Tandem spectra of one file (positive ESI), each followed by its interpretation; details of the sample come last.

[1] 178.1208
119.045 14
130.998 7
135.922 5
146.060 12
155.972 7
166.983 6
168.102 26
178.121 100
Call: Composition C11H16NO+; not identified further. A better scan would help confirm this. Eluted at 554 s.

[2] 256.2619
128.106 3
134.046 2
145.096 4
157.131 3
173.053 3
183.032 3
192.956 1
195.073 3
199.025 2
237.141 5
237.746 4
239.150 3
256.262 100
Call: Composition C16H34NO+; not identified further. A better scan would help confirm this. Eluted at 558 s.

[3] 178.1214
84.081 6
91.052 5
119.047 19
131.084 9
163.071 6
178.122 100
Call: Mass differences fit C3H9N to 119.047. Fragments: 131.084 C10H11+, 91.052 C7H7+, 84.081 C5H10N+. Ion formula probably C11H16NO+. Eluted at 550 s.

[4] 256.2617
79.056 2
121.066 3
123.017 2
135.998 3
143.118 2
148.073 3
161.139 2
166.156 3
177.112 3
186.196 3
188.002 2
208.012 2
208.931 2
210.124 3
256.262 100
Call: Ion formula probably C16H34NO+. A better scan would help confirm this. Eluted at 560 s.

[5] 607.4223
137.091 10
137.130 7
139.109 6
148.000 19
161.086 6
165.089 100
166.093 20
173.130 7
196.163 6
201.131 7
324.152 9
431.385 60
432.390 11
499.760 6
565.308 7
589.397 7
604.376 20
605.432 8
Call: Mass differences fit C6H8O6 to 431.385. Assigned ions: 431.385 C29H51O2+, 165.089 C10H13O2+. Ion formula probably C35H59O8+. Eluted at 560 s.

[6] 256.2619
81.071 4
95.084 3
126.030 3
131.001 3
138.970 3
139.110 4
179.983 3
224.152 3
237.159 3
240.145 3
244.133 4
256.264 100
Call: Ion formula probably C16H34NO+. A better scan would help confirm this. Eluted at 557 s.

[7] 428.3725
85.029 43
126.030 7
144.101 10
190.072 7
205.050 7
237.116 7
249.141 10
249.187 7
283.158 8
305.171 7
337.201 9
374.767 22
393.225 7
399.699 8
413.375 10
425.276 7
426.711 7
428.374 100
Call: Main product ions: 144.101 C7H14NO2+, 85.029 C4H5O2+. Ion formula probably C25H50NO4+. Eluted at 541 s.

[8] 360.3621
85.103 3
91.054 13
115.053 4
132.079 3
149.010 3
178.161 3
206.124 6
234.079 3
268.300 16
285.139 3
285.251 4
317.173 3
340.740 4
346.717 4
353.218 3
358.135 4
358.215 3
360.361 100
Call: Assigned ions: 268.300 C18H38N+, 178.161 C12H20N+, 91.054 C7H7+. Tentatively Cetalkonium, CCCCCCCCCCCCCCCC[N+](C)(C)Cc1ccccc1 or a related isomer (C25H46N, [M]+). Eluted at 550 s.

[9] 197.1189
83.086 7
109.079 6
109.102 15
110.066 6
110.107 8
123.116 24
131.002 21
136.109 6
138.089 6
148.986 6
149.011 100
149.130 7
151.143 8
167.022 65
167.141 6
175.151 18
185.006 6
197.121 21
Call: By mass alone: 109.102 C8H13+, 83.086 C6H11+. Eluted at 538 s.

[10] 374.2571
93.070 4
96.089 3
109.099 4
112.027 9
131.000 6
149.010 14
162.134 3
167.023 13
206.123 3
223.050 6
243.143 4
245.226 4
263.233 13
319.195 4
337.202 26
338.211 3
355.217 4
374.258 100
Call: By mass alone: 93.070 C7H9+. Eluted at 540 s.

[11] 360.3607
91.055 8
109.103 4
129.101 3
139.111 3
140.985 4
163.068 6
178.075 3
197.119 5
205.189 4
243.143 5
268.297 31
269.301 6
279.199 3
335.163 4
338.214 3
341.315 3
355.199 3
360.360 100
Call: Tentatively Cetalkonium, CCCCCCCCCCCCCCCC[N+](C)(C)Cc1ccccc1 or a related isomer (C25H46N, [M]+). Eluted at 551 s.

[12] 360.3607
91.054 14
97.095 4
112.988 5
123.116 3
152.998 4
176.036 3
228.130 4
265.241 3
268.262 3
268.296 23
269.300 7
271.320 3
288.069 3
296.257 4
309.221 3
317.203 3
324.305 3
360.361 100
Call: Main product ions: 123.116 C9H15+, 91.054 C7H7+. Ion formula probably C25H46N+. Eluted at 552 s.

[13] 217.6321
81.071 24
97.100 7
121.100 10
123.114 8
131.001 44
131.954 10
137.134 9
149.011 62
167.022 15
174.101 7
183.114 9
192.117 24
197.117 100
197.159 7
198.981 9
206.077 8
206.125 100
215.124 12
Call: Not annotated. Eluted at 542 s.

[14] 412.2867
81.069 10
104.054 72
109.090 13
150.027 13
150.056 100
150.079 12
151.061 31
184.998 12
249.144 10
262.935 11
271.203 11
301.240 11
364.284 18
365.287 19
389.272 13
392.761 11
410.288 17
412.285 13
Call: Mass differences fit CH4S to 364.284. Tentatively the lipid FA 18:2 amide of methionine (C23H41NO3S, [M+H]+). Eluted at 561 s.

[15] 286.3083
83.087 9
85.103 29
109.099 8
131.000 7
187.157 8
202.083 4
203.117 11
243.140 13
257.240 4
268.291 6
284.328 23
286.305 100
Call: By mass alone: 85.103 C6H13+, 83.087 C6H11+. Eluted at 543 s.

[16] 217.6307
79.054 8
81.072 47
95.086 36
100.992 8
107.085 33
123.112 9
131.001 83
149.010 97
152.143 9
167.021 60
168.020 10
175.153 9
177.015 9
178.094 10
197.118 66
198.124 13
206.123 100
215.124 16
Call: Unknown. Eluted at 537 s.

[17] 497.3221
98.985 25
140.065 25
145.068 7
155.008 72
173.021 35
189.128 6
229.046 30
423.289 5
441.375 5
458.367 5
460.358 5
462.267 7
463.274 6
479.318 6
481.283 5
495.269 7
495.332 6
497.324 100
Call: Ion formula probably C24H50O8P+. A better scan would help confirm this. Eluted at 555 s.

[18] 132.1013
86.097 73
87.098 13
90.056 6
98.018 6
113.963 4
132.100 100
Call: Mass differences fit CH2O2 to 86.097. By mass alone: 90.056 C3H8NO2+, 86.097 C5H12N+. Commonly read as 86.097 (leucine or isoleucine immonium), though other structures fit. Candidate ion formulas, none certain: C6H14NO2+ (score 0.44, explains 58%). Eluted at 547 s.

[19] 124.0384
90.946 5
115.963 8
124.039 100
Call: Ion formula probably C6H6NO2+. A better scan would help confirm this. Eluted at 552 s.

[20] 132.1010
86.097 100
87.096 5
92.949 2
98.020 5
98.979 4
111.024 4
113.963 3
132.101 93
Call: Tentatively Leucine, CC(C)CC(N)C(=O)O or a related isomer (C6H13NO2, [M+H]+). Class: Carboxylic acids and derivatives. A better scan would help confirm this. Eluted at 543 s.
Structure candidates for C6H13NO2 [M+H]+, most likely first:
- Leucine, CC(C)CC(N)C(=O)O (0.57)
- Isoleucine, CCC(C)C(N)C(=O)O (0.06)
- none of these (0.37)

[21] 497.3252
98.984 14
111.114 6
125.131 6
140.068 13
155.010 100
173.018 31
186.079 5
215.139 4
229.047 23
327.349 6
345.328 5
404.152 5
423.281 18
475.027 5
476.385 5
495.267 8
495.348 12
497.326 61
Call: Tentatively the lipid LPG O-18:1 (C24H49O8P, [M+H]+). Eluted at 556 s.

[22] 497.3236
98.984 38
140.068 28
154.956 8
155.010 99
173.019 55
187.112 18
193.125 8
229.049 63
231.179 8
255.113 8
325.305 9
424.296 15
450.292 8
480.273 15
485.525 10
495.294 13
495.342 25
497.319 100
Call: Tentatively the lipid LPG O-18:1 (C24H49O8P, [M+H]+). Eluted at 557 s.

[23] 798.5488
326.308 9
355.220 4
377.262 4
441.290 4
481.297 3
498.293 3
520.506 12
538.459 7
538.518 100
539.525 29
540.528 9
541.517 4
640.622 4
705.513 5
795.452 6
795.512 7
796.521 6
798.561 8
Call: Fragment formulas: 538.518 C34H68NO3+, 538.459 C29H65NO5P+, 520.506 C34H66NO2+. Tentatively the lipid PI-Cer 34:0;O3 (C40H80NO12P, [M+H]+). Eluted at 559 s.

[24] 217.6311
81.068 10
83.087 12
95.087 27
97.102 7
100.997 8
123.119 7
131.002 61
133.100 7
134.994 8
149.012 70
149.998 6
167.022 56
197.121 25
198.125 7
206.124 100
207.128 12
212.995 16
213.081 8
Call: Unassigned. Eluted at 543 s.

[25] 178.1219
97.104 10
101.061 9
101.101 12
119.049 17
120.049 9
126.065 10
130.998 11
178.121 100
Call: Mass differences fit C3H9N to 119.049. Ion formula probably C11H16NO+. A better scan would help confirm this. Eluted at 549 s.

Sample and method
Organism: Mus musculus
Acquired on: maXis
Preparation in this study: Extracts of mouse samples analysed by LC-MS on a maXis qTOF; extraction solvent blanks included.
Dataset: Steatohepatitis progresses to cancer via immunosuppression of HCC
